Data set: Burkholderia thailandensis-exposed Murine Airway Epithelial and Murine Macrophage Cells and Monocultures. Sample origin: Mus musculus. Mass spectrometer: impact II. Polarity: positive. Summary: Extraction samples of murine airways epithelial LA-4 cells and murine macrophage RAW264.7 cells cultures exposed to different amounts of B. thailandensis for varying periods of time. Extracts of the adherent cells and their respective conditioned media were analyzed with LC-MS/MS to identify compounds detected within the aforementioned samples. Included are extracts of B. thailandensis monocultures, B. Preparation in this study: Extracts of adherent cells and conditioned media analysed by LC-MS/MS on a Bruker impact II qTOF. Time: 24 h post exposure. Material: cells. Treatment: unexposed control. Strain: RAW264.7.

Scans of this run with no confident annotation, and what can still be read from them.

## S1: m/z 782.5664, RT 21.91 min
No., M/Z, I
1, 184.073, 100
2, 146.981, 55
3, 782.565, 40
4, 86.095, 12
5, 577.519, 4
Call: Ion C44H81NO8P+, likely [M+H]+ of C44H80NO8P; structure open. Likely class: Glycerophospholipids. A better scan would help confirm this.
Annotated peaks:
- 86.095 C5H12N+
- 184.073 C5H15NO4P+
- 577.519 C37H69O4+
- 782.565 C44H81NO8P+ (precursor)

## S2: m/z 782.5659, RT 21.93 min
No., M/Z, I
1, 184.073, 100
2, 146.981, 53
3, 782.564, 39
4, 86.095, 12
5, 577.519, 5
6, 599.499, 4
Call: Ion formula probably C42H82NNaO8P+. Likely class: Glycerophospholipids.
Annotated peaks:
- 86.095 C5H12N+
- 146.981 C2H5NaO4P+
- 782.564 C42H82NNaO8P+ (precursor)

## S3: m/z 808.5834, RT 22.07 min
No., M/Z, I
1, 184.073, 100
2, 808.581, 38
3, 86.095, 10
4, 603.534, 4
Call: Ion C46H83NO8P+, likely [M+H]+ of C46H82NO8P; structure open. Likely class: Glycerophospholipids.
Annotated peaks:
- 86.095 C5H12N+
- 184.073 C5H15NO4P+
- 808.581 C46H83NO8P+ (precursor)
